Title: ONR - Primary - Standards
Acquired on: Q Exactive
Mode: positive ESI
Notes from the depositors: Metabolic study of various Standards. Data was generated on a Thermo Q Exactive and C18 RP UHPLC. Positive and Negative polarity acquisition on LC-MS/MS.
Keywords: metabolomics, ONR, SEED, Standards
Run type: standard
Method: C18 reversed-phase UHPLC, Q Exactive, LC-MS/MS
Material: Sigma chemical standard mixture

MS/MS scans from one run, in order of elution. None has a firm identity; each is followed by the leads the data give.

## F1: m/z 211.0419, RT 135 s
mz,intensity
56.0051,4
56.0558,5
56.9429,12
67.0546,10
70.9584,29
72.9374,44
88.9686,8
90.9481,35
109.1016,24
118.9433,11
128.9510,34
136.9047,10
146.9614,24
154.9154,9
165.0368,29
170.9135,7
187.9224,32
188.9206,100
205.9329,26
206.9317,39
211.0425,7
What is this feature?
Reads as inorganic or metal-containing ion.

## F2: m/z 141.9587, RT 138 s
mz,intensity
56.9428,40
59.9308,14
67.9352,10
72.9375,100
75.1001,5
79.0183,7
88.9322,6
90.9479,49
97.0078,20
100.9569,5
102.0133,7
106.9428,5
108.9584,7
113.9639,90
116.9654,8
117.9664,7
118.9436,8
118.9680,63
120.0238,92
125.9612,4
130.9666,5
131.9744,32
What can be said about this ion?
Reads as inorganic or metal-containing ion.

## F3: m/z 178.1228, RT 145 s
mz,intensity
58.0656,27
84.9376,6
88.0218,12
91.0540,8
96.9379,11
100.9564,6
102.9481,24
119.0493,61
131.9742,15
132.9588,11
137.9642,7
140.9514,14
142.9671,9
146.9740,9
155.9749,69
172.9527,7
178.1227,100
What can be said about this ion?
The ion is C11H16NO+.

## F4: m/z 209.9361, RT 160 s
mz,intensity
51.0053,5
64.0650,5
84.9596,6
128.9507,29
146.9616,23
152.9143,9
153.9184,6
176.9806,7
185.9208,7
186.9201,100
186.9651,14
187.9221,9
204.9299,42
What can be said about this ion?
Reads as inorganic or metal-containing ion.

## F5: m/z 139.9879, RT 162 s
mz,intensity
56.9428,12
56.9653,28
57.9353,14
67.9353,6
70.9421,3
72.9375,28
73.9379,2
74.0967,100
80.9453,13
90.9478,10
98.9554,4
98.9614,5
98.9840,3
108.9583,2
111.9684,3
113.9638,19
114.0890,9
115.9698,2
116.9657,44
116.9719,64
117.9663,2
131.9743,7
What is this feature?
Reads as inorganic or metal-containing ion.

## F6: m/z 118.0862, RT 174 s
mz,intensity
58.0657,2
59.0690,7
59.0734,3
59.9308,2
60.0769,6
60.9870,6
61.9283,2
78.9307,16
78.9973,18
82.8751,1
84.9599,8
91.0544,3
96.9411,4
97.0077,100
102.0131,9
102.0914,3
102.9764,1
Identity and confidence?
Ion formula probably C5H12NO2+. Much of the strong signal is not assigned to this ion.

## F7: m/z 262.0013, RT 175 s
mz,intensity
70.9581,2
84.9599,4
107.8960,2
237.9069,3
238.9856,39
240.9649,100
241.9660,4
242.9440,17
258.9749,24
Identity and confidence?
Reads as inorganic or metal-containing ion.

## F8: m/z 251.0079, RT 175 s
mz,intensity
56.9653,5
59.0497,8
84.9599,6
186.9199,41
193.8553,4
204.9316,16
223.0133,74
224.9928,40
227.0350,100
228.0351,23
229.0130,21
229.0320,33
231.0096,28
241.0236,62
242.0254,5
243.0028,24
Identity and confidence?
Mass differences fit CO to 223.0133. No confident formula. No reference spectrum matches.

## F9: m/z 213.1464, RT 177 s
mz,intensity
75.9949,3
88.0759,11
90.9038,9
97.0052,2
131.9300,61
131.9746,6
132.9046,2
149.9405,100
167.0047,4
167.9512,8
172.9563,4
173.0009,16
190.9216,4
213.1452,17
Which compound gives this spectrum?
Reads as inorganic or metal-containing ion.

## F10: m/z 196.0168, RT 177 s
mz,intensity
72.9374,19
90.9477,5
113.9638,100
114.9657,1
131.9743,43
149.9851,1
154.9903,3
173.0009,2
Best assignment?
Reads as inorganic or metal-containing ion.

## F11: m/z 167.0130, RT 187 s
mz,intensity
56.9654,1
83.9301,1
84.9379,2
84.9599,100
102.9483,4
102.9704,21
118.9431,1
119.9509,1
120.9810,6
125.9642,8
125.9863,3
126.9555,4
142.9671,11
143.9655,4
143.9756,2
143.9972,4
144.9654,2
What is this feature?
Reads as inorganic or metal-containing ion.

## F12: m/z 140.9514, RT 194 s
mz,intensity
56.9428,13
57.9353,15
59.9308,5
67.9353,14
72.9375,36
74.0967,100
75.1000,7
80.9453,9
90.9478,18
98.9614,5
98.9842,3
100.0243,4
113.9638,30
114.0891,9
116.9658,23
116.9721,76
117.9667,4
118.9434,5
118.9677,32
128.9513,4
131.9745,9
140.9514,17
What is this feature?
Reads as inorganic or metal-containing ion.

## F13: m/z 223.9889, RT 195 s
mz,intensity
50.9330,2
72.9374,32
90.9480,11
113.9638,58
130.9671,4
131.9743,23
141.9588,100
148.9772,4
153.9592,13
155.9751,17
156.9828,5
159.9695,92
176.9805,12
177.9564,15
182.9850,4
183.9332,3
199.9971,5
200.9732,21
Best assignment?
Reads as inorganic or metal-containing ion.

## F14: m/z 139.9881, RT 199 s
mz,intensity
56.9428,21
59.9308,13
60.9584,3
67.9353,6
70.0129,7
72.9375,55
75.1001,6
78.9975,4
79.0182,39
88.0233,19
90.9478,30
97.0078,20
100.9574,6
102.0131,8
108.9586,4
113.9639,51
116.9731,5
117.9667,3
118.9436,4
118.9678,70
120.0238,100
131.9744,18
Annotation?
Reads as inorganic or metal-containing ion.

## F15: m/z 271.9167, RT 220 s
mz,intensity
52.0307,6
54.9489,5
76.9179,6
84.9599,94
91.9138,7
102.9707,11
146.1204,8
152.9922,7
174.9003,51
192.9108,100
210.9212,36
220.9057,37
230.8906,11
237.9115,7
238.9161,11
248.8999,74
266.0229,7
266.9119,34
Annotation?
Reads as inorganic or metal-containing ion.

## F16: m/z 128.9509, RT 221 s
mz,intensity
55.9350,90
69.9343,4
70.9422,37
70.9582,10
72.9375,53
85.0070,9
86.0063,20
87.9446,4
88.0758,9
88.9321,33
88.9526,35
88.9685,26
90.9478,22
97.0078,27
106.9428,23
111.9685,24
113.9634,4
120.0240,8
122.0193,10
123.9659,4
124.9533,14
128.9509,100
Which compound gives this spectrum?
Reads as inorganic or metal-containing ion.

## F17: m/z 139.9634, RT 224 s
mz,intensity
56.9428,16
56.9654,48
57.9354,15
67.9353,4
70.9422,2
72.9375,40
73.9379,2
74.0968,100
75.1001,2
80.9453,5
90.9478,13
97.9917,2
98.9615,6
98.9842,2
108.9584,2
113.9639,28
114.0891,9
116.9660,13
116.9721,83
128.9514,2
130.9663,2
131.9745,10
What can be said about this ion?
Reads as inorganic or metal-containing ion.

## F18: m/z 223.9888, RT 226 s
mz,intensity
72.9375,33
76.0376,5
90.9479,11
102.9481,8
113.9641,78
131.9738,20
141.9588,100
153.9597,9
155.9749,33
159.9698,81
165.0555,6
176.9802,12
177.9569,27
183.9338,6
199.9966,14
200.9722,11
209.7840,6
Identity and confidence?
Reads as inorganic or metal-containing ion.

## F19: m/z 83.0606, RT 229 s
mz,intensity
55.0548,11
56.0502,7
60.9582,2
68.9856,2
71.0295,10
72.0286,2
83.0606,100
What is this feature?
The ion is C4H7N2+. A better scan would help confirm this.

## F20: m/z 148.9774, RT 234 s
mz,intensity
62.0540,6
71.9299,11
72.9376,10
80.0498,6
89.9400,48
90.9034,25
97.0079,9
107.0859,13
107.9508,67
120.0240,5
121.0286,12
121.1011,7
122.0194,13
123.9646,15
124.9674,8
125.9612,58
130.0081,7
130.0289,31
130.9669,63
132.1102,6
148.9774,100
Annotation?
Reads as inorganic or metal-containing ion.

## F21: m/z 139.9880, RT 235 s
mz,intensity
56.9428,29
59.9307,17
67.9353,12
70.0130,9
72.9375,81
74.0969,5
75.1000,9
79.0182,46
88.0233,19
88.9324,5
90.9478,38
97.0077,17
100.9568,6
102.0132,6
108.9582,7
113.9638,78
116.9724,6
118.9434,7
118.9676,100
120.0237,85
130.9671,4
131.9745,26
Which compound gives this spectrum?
Reads as inorganic or metal-containing ion.

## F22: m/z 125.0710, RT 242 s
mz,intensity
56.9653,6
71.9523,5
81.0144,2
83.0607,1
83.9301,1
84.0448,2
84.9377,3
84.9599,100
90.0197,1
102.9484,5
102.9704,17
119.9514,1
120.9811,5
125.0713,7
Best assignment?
Ion formula probably C6H9N2O+. This spectrum alone may not be enough to confirm it. Much of the strong signal is not assigned to this ion.
